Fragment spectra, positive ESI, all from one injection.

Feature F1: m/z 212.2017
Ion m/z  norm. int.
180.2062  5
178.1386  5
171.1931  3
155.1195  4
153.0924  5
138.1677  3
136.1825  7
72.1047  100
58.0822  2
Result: Tentative composition C13H26NO+. Some main peaks are unassigned, so the spectrum may be mixed. It comes off at 26.4 min.

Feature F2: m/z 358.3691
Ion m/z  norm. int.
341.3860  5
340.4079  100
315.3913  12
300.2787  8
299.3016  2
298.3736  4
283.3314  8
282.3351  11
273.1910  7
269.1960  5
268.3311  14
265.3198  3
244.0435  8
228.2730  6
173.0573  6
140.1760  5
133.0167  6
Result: Tentative composition C22H48NO2+. It comes off at 26.2 min.

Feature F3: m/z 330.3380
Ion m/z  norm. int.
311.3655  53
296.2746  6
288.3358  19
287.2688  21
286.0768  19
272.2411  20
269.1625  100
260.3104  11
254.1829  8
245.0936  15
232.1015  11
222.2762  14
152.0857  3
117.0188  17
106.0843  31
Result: Tentative composition C20H44NO2+. Some main peaks are unassigned, so the spectrum may be mixed. It comes off at 26.5 min.

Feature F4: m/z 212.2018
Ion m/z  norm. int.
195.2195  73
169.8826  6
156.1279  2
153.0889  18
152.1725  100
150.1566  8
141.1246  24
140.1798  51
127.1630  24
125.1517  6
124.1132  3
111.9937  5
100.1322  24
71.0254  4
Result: Tentative composition C13H26NO+. This scan alone may not settle the call. Some main peaks are unassigned, so the spectrum may be mixed. It comes off at 26.2 min.

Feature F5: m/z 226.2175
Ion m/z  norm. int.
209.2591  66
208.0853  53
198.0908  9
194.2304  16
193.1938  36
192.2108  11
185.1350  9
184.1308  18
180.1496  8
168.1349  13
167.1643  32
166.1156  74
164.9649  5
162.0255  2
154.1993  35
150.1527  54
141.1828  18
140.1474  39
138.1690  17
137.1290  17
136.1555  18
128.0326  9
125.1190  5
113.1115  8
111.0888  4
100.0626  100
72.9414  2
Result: Tentative composition C14H28NO+. This scan alone may not settle the call. Some main peaks are unassigned, so the spectrum may be mixed. It comes off at 26.2 min.

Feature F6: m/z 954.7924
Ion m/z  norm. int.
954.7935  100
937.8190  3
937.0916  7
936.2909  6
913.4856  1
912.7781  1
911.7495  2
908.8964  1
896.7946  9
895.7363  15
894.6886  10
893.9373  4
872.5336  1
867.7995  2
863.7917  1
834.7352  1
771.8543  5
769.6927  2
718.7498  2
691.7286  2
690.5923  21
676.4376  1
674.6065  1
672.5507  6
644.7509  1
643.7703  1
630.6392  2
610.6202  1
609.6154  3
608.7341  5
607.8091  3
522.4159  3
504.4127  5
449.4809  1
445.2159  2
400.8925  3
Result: Tentative composition C56H109NO8P+. Another ion of the same compound would help confirm this. It comes off at 26.5 min.

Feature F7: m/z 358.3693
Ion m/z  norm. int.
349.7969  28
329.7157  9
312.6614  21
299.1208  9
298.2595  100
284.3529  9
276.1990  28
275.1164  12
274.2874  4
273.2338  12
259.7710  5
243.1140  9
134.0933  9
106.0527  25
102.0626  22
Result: Tentative composition C22H48NO2+. Some main peaks are unassigned, so the spectrum may be mixed. It comes off at 26.5 min.

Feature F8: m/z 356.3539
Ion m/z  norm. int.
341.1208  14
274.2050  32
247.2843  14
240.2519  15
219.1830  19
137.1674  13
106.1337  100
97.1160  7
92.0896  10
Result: The ion is C22H46NO2+. Some main peaks are unassigned, so the spectrum may be mixed. It comes off at 26.4 min.

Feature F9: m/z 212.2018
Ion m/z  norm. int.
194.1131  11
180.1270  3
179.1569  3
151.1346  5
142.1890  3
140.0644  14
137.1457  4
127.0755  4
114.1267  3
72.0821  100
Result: Tentative composition C13H26NO+. Estimated probability 0.69. It comes off at 26.6 min.
Possible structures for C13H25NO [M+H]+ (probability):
2-[(dipropylamino)methyl]cyclohexan-1-one, CCCN(CCC)CC1CCCCC1=O (0.10)
other (0.90)
Peaks:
72.0821 = C4H10N+

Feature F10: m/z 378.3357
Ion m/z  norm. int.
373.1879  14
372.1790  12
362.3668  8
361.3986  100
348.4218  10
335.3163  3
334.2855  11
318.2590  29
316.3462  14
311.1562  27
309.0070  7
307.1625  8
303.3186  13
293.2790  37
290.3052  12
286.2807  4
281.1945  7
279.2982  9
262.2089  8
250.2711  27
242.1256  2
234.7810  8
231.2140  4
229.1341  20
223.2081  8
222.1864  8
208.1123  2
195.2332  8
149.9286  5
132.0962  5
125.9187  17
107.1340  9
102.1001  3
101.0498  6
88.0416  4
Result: The ion is C22H45NNaO2+. Another ion of the same compound would help confirm this. Some main peaks are unassigned, so the spectrum may be mixed. It comes off at 26.3 min.

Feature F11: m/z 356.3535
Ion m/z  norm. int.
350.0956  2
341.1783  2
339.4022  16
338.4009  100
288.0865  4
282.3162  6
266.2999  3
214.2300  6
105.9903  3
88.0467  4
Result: Tentative composition C22H46NO2+. Some main peaks are unassigned, so the spectrum may be mixed. It comes off at 26.2 min.

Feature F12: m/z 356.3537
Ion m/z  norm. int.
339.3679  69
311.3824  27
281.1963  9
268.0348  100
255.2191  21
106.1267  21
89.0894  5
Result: The ion is C22H46NO2+. Some main peaks are unassigned, so the spectrum may be mixed. It comes off at 26.5 min.

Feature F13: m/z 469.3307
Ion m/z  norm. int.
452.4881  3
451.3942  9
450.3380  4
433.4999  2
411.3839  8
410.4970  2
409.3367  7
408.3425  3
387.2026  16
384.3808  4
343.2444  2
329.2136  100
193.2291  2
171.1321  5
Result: Tentative composition C28H46NaO4+. Estimated probability 0.68. It comes off at 26.3 min.
Peaks:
329.2136 = C21H29O3+

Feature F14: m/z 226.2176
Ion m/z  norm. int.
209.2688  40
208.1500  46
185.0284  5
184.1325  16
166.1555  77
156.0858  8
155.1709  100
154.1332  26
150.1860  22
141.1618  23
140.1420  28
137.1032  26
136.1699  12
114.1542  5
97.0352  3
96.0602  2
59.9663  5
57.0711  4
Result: Tentative composition C14H28NO+. This scan alone may not settle the call. Some main peaks are unassigned, so the spectrum may be mixed. It comes off at 26.5 min.

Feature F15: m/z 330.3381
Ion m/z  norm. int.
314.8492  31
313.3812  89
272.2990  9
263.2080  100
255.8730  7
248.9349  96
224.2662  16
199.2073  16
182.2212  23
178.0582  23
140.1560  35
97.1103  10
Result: Tentative composition C20H44NO2+. Some main peaks are unassigned, so the spectrum may be mixed. It comes off at 26.3 min.

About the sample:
Species: Homo sapiens
MS platform: LTQ Orbitrap Velos
Time: 48 h
Strain: HEK293T
Material: cells
Treatment: viral protein M plasmid
Study: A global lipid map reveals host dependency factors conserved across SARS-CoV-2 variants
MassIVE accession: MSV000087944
